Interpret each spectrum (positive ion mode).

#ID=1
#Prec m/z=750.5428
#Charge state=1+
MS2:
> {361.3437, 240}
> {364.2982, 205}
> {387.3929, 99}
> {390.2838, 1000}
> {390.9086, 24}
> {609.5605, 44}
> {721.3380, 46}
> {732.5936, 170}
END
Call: Tentative composition C43H77NO7P+. It comes off at 1217 s.

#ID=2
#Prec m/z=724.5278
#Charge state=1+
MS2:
> {266.2976, 22}
> {361.3116, 313} C24H41O2+
> {364.2526, 1000}
> {364.9549, 30}
> {583.5045, 24}
> {599.5602, 89}
> {600.5728, 89} C40H74NO2+
> {706.5889, 142}
END
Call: Tentative composition C41H75NO7P+. Likely class: Glycerophospholipids. It comes off at 1219 s.

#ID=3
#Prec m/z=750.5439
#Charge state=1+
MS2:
> {361.2370, 231} C22H33O4+
> {364.2545, 23}
> {390.2797, 1000} C27H36NO+
> {391.0277, 22}
> {609.5447, 21}
> {732.5746, 149}
END
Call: Tentative composition C43H77NO7P+. Likely class: Glycerophospholipids. It comes off at 1227 s.

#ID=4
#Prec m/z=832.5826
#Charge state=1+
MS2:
> {146.9822, 498} C2H5NaO4P+
> {341.3061, 83} C21H41O3+
> {489.2390, 49} C25H39NaO6P+
> {627.5366, 154} C41H71O4+
> {628.5409, 48}
> {649.5184, 1000}
> {650.5222, 308}
> {773.5110, 165} C43H75NaO8P+ (loss of C3H9N)
> {774.5153, 58}
> {832.5850, 45} C46H84NNaO8P+ precursor
END
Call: Tentative composition C46H84NNaO8P+. Likely class: Glycerophospholipids. It comes off at 1236 s.

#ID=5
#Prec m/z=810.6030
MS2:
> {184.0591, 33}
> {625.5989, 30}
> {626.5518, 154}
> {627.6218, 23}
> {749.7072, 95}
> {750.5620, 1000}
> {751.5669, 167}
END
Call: Composition C46H85NO8P+; not identified further. It comes off at 1254 s.

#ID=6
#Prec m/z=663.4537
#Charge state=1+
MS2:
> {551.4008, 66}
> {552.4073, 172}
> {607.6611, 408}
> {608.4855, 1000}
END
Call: Composition C42H64O4P+; not identified further. A better scan would help confirm this. It comes off at 1266 s.

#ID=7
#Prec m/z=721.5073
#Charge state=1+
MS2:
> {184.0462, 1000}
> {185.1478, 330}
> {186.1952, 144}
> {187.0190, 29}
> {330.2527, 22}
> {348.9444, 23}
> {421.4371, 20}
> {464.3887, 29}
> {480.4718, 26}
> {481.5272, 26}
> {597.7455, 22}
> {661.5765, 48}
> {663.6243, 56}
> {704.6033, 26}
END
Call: Tentative composition C38H73O12+. A better scan would help confirm this. Much of the strong signal is not assigned to this ion. It comes off at 1273 s.

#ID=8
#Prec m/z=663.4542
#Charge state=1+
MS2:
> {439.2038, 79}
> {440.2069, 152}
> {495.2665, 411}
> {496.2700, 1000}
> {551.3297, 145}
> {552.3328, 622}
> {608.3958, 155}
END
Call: Likely Tris(2,4-di-tert-butylphenyl)phosphate, CC(C)(C)c1ccc(OP(=O)(Oc2ccc(C(C)(C)C)cc2C(C)(C)C)Oc2ccc(C(C)(C)C)cc2C(C)(C)C)c(C(C)(C)C)c1 (C42H63O4P, [M+H]+). It comes off at 1275 s.

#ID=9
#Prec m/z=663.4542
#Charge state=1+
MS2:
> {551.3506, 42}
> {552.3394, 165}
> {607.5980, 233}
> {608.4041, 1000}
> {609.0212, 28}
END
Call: Composition C42H64O4P+; not identified further. A better scan would help confirm this. It comes off at 1276 s.

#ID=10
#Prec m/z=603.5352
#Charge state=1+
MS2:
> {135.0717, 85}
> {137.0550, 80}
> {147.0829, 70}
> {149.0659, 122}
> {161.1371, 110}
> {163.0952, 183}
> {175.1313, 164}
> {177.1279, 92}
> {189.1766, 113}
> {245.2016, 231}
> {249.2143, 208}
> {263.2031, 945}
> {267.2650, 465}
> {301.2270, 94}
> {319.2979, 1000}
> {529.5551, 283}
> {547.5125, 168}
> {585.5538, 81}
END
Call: Tentative composition C39H71O4+. It comes off at 1276 s.

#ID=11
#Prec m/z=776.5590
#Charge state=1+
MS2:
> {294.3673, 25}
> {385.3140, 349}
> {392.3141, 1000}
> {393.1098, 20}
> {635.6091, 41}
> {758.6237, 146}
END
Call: Composition C45H79NO7P+; not identified further. A better scan would help confirm this. It comes off at 1288 s.

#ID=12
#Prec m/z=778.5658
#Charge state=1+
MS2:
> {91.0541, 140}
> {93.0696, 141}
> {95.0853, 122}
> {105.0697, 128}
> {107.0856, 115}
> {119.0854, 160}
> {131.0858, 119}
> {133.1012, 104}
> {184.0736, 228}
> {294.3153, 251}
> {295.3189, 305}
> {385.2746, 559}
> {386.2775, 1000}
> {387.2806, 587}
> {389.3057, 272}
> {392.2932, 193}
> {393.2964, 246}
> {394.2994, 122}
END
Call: Tentative composition C45H79NO7P+. The selected precursor is its M+2 isotope peak. It comes off at 1291 s.

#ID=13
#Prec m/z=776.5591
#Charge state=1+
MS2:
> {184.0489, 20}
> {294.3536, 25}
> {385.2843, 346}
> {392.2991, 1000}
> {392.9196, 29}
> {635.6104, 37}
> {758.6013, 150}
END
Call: Tentative composition C45H79NO7P+. A better scan would help confirm this. It comes off at 1298 s.

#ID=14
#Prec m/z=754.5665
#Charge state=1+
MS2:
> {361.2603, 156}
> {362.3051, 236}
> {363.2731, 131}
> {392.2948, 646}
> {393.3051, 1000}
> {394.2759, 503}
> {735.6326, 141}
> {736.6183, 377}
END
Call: Tentative composition C43H79NO7P+. The selected precursor is its M+2 isotope peak. It comes off at 1312 s.

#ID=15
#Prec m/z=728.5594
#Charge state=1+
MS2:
> {339.3267, 212} C22H43O2+
> {364.2950, 36}
> {390.3024, 1000} C24H40NO3+
> {390.9073, 24}
> {710.6450, 150}
END
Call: Tentatively the lipid PE 36:1 (C41H80NO8P, [M+H-H2O]+). It comes off at 1316 s.

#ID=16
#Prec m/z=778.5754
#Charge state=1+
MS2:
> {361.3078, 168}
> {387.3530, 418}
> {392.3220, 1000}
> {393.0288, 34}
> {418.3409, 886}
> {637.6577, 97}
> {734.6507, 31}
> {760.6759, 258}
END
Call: C45H81NO7P+; most likely C45H82NO8P as [M+H-H2O]+. No structure assigned. It comes off at 1316 s.

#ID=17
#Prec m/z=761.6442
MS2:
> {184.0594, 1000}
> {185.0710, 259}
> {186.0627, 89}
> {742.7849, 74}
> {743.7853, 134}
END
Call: Tentative composition C43H88N2O6P+. The selected precursor is its M+2 isotope peak. It comes off at 1320 s.

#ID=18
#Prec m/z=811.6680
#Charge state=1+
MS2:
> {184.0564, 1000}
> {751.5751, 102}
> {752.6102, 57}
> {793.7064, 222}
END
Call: Tentative composition C47H92N2O6P+. A better scan would help confirm this. Much of the strong signal is not assigned to this ion. It comes off at 1328 s.

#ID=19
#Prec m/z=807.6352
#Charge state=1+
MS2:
> {146.9824, 119} C2H5NaO4P+
> {584.5790, 27}
> {602.5895, 24}
> {624.5708, 1000}
> {625.5752, 109}
> {748.5643, 377} C42H80NNaO6P+ (loss of C3H9N)
> {749.5691, 43}
> {807.6380, 34} C45H89N2NaO6P+ precursor
END
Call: Tentatively the lipid SM 40:2;O2 (C45H89N2O6P, [M+Na]+). It comes off at 1334 s.

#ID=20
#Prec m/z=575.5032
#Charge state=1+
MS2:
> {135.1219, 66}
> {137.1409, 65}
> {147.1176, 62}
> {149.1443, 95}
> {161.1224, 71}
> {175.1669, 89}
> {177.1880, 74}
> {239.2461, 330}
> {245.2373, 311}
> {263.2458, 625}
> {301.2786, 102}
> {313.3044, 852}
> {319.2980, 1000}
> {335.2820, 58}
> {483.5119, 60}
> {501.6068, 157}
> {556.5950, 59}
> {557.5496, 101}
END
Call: Composition C37H67O4+; not identified further. A better scan would help confirm this. Much of the strong signal is not assigned to this ion. It comes off at 1344 s.

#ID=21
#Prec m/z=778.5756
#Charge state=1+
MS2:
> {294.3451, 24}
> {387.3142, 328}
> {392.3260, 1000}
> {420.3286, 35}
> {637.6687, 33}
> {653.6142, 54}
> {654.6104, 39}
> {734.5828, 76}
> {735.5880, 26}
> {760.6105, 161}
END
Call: Tentative composition C45H81NO7P+. A better scan would help confirm this. It comes off at 1347 s.

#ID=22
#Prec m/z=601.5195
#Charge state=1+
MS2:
> {93.0699, 57} C7H9+
> {95.0855, 268} C7H11+
> {97.1011, 91} C7H13+
> {107.0856, 63} C8H11+
> {109.1013, 191} C8H13+
> {121.1015, 155} C9H13+
> {123.1171, 120} C9H15+
> {135.1172, 151} C10H15+
> {137.1329, 71} C10H17+
> {149.1329, 93} C11H17+
> {163.1486, 57} C12H19+
> {245.2271, 56} C18H29+
> {247.2427, 53} C18H31+
> {263.2377, 152} C18H31O+
> {265.2532, 93} C18H33O+
> {527.4839, 83} C36H63O2+ (loss of C3H6O2)
> {545.4946, 131} C36H65O3+ (loss of C3H4O)
> {601.5205, 1000} C39H69O4+ precursor
END
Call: Tentative composition C39H69O4+. It comes off at 1349 s.

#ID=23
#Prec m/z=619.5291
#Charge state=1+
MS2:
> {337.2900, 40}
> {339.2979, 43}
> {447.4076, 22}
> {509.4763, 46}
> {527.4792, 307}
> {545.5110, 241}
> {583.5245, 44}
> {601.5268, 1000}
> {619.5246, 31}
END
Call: Composition C39H71O5+; not identified further. A better scan would help confirm this. It comes off at 1352 s.

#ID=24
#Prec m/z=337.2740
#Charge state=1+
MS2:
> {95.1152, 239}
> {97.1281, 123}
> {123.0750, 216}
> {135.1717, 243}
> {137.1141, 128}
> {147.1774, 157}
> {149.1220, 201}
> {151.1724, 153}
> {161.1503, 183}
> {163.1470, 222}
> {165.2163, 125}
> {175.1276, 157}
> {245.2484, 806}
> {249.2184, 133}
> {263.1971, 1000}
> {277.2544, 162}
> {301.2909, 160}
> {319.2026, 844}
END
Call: Tentative composition C21H37O3+. Much of the strong signal is not assigned to this ion. It comes off at 1354 s.

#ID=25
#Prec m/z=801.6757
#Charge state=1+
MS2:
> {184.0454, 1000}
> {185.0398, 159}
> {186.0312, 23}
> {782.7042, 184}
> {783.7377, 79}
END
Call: Tentative composition C46H92N2O6P+. The selected precursor is its M+2 isotope peak. It comes off at 1357 s.

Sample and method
Sample origin: Homo sapiens
Mass spectrometer: LTQ Velos ETD
Sample: method: LC-MS/MS lipidomics positive mode; material: blood plasma; clinical group: reference population, no known metabolic disease
Project: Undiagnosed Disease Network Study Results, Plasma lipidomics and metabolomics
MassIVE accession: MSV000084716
